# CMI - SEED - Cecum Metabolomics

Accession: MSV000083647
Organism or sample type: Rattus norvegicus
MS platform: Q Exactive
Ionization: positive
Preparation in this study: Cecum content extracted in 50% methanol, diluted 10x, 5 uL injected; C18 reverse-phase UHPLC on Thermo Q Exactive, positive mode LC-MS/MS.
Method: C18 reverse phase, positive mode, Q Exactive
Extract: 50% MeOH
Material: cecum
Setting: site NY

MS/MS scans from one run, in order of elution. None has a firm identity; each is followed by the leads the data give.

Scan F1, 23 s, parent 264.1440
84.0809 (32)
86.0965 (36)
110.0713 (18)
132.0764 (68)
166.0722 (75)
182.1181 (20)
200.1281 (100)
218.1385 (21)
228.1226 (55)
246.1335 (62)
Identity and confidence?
Ion C11H22NO6+, likely [M+H]+ of C11H21NO6; structure open. Class: Carboxylic acids and derivatives. A better scan would help confirm this.
Chance of each structure for C11H21NO6 [M+H]+: 10% CC(C)C(NCC(=O)C(O)C(O)C(C)O)C(=O)O (in silico) | 90% other
Peak formulas, by exact mass: 246.1335 C11H20NO5+ (H2O lost) | 228.1226 C11H18NO4+ (2 H2O lost) | 218.1385 C10H20NO4+ (CH2O2 lost) | 200.1281 C10H18NO3+ (CH2O2 + H2O lost) | 182.1181 C10H16NO2+ (CH6O4 lost) | 86.0965 C5H12N+ (C6H10O6 lost) | 84.0809 C5H10N+ (C6H12O6 lost)

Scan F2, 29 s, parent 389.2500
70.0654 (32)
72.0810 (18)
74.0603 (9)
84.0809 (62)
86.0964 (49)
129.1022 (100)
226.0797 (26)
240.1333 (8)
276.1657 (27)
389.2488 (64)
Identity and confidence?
Tentative formulas, best first: C16H33N6O5+ (score 0.64, explains 85%). Top candidate: [M+H]+ of C16H32N6O5. If C16H33N6O5+: peaks explained: 276.1657 C10H22N5O4+, 240.1333 C11H18N3O3+, 129.1022 C6H13N2O+, 86.0964 C5H12N+, 84.0809 C5H10N+, 74.0603 C3H8NO+, 72.0810 C4H10N+, 70.0654 C4H8N+.

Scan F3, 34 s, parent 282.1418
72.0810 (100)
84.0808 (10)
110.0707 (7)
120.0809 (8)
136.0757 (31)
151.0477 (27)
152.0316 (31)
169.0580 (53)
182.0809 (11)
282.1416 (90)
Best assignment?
Best ion formula, uncertain: C11H21N3NaO4+.
Peak formulas, by exact mass: 282.1416 precursor | 182.0809 C9H12NO3+ (C2H9N2NaO lost) | 169.0580 C5H10N2NaO3+ (C6H11NO lost) | 152.0316 C5H7NNaO3+ (C6H14N2O lost) | 151.0477 C5H8N2NaO2+ (C6H13NO2 lost) | 136.0757 C8H10NO+ (C3H11N2NaO3 lost) | 120.0809 C8H10N+ (C3H11N2NaO4 lost) | 110.0707 C5H8N3+ (C6H13NaO4 lost) | 84.0808 C5H10N+ (C6H11N2NaO4 lost) | 72.0810 C4H10N+

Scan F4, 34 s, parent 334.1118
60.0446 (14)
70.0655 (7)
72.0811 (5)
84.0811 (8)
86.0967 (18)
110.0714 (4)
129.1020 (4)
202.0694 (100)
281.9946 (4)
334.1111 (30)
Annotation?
Tentatively N2,N2-Dimethylguanosine, CN(C)c1nc2c(ncn2C2OC(CO)C(O)C2O)c(=O)[nH]1 or a related isomer (C12H17N5O5, [M+Na]+). Class: Purine nucleosides.
Chance of each structure for C12H17N5O5 [M+Na]+: 37% N2,N2-Dimethylguanosine, CN(C)c1nc2c(ncn2C2OC(CO)C(O)C2O)c(=O)[nH]1 | 63% other
Peak formulas, by exact mass: 334.1111 precursor | 202.0694 C7H9N5NaO+ (C5H8O4 lost) | 86.0967 C5H12N+ | 84.0811 C5H10N+ | 72.0811 C4H10N+ | 70.0655 C4H8N+ | 60.0446 C2H6NO+

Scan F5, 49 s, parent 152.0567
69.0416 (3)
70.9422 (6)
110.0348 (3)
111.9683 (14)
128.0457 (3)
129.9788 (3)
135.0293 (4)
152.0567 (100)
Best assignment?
Composition C5H6N5O+; not identified further.

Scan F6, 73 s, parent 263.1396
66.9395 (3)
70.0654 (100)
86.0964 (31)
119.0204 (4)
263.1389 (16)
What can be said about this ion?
Ion C14H19N2O3+, likely [M+H]+ of C14H18N2O3; structure open. A better scan would help confirm this.
Peak formulas, by exact mass: 263.1389 precursor | 86.0964 C5H12N+ (C9H7NO3 lost) | 70.0654 C4H8N+ (C10H11NO3 lost)

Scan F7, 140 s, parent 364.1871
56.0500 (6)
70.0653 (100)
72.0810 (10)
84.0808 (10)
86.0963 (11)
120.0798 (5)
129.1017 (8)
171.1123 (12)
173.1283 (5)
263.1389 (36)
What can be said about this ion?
[M+H]+ of C18H25N3O5; probably Thr-Pro-Phe, CC(O)C(N)C(=O)N1CCCC1C(=O)NC(Cc1ccccc1)C(=O)O or a near isomer. Class: Polypeptides.
Chance of each structure for C18H25N3O5 [M+H]+: 72% Thr-Pro-Phe, CC(O)C(N)C(=O)N1CCCC1C(=O)NC(Cc1ccccc1)C(=O)O | 28% other
Peak formulas, by exact mass: 263.1389 C14H19N2O3+ (C4H7NO2 lost) | 173.1283 C8H17N2O2+ (C10H9NO3 lost) | 171.1123 C8H15N2O2+ (C10H11NO3 lost) | 129.1017 C6H13N2O+ | 120.0798 C8H10N+ | 86.0963 C5H12N+ | 84.0808 C5H10N+ | 72.0810 C4H10N+ | 70.0653 C4H8N+ | 56.0500 C3H6N+

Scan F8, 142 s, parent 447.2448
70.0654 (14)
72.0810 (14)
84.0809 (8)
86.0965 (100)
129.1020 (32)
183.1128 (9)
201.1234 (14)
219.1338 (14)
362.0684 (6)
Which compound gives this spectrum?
Ion C19H35N4O8+, likely [M+H]+ of C19H34N4O8; structure open. Class: Polypeptides.
Chance of each structure for C19H34N4O8 [M+H]+: 8% CCC(C)C(NC(=O)C(CO)NC(=O)C(CC(=O)O)NC(=O)C(N)CC(C)C)C(=O)O (in silico) | 4% CC(C)CC(N)C(=O)NC(CC(=O)O)C(=O)NC(CO)C(=O)NC(CC(C)C)C(=O)O (in silico) | 88% other
Peak formulas, by exact mass: 219.1338 C9H19N2O4+ | 201.1234 C9H17N2O3+ | 183.1128 C9H15N2O2+ | 129.1020 C6H13N2O+ | 86.0965 C5H12N+ | 84.0809 C5H10N+ | 72.0810 C4H10N+ | 70.0654 C4H8N+

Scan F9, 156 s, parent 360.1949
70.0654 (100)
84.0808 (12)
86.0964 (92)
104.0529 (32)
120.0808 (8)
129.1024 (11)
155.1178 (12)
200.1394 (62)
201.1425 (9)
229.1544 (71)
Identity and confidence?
Tentatively Met-Pro-Ile, CCC(C)C(NC(=O)C1CCCN1C(=O)C(N)CCSC)C(=O)O or a related isomer (C16H29N3O4S, [M+H]+).
Chance of each structure for C16H29N3O4S [M+H]+: 23% Met-Pro-Ile, CCC(C)C(NC(=O)C1CCCN1C(=O)C(N)CCSC)C(=O)O | 77% other
Peak formulas, by exact mass: 229.1544 C11H21N2O3+ (C5H9NOS lost) | 200.1394 C9H18N3O2+ (C7H12O2S lost) | 155.1178 C8H15N2O+ | 129.1024 C6H13N2O+ | 120.0808 C8H10N+ | 104.0529 C4H10NS+ | 86.0964 C5H12N+ | 84.0808 C5H10N+ | 70.0654 C4H8N+

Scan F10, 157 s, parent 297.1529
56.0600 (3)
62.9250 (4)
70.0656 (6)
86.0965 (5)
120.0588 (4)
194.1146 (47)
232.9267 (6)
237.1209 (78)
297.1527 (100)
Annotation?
By mass alone: 86.0965 C5H12N+, 70.0656 C4H8N+.

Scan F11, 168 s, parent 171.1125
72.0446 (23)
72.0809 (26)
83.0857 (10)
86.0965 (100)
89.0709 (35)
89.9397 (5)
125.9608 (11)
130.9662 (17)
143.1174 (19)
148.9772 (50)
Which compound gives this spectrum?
Ion C8H15N2O2+, likely [M+H]+ of C8H14N2O2; structure open.
Chance of each structure for C8H14N2O2 [M+H]+: 9% 2-methyl-5-propan-2-yl-2,5-dihydropyrazine-3,6-diol, CC1N=C(O)C(C(C)C)N=C1O | 4% 3-(2-methylpropyl)piperazine-2,5-dione, CC(C)CC1NC(=O)CNC1=O | 87% other
Peak formulas, by exact mass: 143.1174 C7H15N2O+ (CO lost) | 89.0709 C3H9N2O+ (C5H6O lost) | 86.0965 C5H12N+ (C3H3NO2 lost) | 83.0857 C6H11+ (C2H4N2O2 lost) | 72.0809 C4H10N+ (C4H5NO2 lost) | 72.0446 C3H6NO+ (C5H9NO lost)

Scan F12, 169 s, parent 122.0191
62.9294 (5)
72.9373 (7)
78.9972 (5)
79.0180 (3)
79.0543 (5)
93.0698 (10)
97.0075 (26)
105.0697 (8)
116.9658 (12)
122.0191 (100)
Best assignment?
Not annotated.

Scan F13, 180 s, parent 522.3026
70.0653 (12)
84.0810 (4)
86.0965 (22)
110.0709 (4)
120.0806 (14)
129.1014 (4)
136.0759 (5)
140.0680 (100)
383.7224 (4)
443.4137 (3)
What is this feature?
By mass alone: 120.0806 C8H10N+, 86.0965 C5H12N+, 70.0653 C4H8N+. Often a marker: 86.0965 (leucine or isoleucine immonium); isomers are possible.

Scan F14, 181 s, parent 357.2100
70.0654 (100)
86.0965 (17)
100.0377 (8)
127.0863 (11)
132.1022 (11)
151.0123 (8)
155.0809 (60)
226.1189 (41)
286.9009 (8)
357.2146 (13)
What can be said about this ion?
Ion C16H29N4O5+, likely [M+H]+ of C16H28N4O5; structure open.
Peak formulas, by exact mass: 357.2146 precursor | 226.1189 C10H16N3O3+ (C6H13NO2 lost) | 155.0809 C7H11N2O2+ | 132.1022 C6H14NO2+ | 127.0863 C6H11N2O+ | 86.0965 C5H12N+ | 70.0654 C4H8N+

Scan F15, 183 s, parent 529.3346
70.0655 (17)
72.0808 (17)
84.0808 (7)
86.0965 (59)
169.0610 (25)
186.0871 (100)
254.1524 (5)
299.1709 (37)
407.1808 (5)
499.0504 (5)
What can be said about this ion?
Best ion formula, uncertain: C24H45N6O7+.
Peak formulas, by exact mass: 299.1709 C13H23N4O4+ | 186.0871 C7H12N3O3+ | 169.0610 C7H9N2O3+ | 86.0965 C5H12N+ | 84.0808 C5H10N+ | 72.0808 C4H10N+ | 70.0655 C4H8N+

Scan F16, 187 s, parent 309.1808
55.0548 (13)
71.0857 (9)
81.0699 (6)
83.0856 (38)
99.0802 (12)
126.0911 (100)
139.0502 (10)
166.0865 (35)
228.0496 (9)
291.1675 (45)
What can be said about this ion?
By mass alone: 166.0865 C9H12NO2+, 139.0502 C6H7N2O2+, 126.0911 C7H12NO+, 99.0802 C6H11O+, 83.0856 C6H11+, 81.0699 C6H9+, 71.0857 C5H11+, 55.0548 C4H7+.

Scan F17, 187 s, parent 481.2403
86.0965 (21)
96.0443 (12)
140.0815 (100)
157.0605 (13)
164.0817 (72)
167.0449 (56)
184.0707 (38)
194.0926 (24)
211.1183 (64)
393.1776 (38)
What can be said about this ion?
By mass alone: 157.0605 C6H9N2O3+, 140.0815 C6H10N3O+, 96.0443 C5H6NO+, 86.0965 C5H12N+. Tentative formulas, best first: C21H33N6O7+ (score 0.10, explains 97%).

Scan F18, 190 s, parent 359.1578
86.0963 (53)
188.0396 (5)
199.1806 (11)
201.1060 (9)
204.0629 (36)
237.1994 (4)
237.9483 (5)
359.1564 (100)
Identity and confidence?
Ion C17H24N2NaO5+, likely [M+Na]+ of C17H24N2O5; structure open. A better scan would help confirm this.
Peak formulas, by exact mass: 359.1564 precursor | 204.0629 C9H11NNaO3+ (C8H13NO2 lost) | 86.0963 C5H12N+

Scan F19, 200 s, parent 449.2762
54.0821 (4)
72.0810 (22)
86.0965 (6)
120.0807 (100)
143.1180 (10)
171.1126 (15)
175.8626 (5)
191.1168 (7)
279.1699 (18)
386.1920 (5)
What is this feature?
Best ion formula, uncertain: C23H37N4O5+. The call may need more than this one scan.
Peak formulas, by exact mass: 279.1699 C15H23N2O3+ (C8H14N2O2 lost) | 191.1168 C11H15N2O+ | 171.1126 C8H15N2O2+ | 143.1180 C7H15N2O+ | 120.0807 C8H10N+ | 86.0965 C5H12N+ | 72.0810 C4H10N+

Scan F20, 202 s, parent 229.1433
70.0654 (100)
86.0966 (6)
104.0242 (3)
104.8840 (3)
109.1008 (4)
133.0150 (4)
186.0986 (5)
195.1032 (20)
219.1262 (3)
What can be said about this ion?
By mass alone: 86.0966 C5H12N+, 70.0654 C4H8N+. Often a marker: 70.0654 (proline immonium); isomers are possible.

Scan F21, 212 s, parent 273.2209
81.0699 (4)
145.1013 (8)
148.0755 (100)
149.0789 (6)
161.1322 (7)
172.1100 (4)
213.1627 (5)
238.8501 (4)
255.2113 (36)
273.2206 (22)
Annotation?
Composition C19H29O+; not identified further. Much of the strong signal is not assigned to this ion.

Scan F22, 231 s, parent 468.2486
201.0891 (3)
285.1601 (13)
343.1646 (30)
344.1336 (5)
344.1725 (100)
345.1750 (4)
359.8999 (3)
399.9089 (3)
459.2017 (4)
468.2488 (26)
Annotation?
Tentative formulas, best first: C26H34N3O5+ (score 0.42, explains 63%).

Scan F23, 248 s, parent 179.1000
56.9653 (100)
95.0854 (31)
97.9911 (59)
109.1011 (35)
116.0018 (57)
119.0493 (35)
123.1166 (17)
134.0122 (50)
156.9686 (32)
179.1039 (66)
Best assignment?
Unknown.

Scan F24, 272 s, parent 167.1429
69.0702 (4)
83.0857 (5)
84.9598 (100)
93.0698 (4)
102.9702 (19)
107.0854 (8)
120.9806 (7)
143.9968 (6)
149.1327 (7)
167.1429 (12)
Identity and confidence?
Composition C11H19O+; not identified further. Much of the strong signal is not assigned to this ion.

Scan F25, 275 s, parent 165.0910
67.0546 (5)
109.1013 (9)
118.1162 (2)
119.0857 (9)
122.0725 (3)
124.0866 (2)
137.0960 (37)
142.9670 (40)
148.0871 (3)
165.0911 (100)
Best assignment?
Composition C10H13O2+; not identified further.
Peak formulas, by exact mass: 165.0911 precursor | 137.0960 C9H13O+ (CO lost) | 119.0857 C9H11+ (CH2O2 lost) | 109.1013 C8H13+ (C2O2 lost) | 67.0546 C5H7+ (C5H6O2 lost)

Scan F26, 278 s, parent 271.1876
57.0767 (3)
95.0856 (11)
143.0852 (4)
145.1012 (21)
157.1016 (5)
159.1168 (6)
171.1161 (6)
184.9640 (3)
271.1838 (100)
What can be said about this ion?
Tentative formulas, best first: C13H28NaO4+ (score 0.10, explains 61%).

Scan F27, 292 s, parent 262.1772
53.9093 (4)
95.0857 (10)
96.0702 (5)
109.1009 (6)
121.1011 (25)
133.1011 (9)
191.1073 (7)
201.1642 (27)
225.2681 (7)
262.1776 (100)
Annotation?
By mass alone: 121.1011 C9H13+, 109.1009 C8H13+, 95.0857 C7H11+.

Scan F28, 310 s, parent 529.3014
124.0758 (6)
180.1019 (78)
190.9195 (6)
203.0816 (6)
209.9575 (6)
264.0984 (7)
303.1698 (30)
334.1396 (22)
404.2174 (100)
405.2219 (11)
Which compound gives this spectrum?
By mass alone: 124.0758 C7H10NO+. Tentative formulas, best first: C28H41N4O6+ (score 0.14, explains 75%).

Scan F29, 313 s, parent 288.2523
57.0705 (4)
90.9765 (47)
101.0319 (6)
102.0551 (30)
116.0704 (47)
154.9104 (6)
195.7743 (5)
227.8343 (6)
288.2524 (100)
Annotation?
Best ion formula, uncertain: C16H34NO3+. A better scan would help confirm this.
Peak formulas, by exact mass: 288.2524 precursor | 116.0704 C5H10NO2+ (C11H24O lost) | 102.0551 C4H8NO2+ (C12H26O lost) | 57.0705 C4H9+

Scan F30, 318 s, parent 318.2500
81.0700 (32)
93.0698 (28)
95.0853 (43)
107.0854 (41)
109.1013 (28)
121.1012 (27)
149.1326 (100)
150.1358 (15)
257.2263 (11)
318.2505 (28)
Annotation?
Best ion formula, uncertain: C21H33O2+. The selected precursor is its M+1 isotope peak.
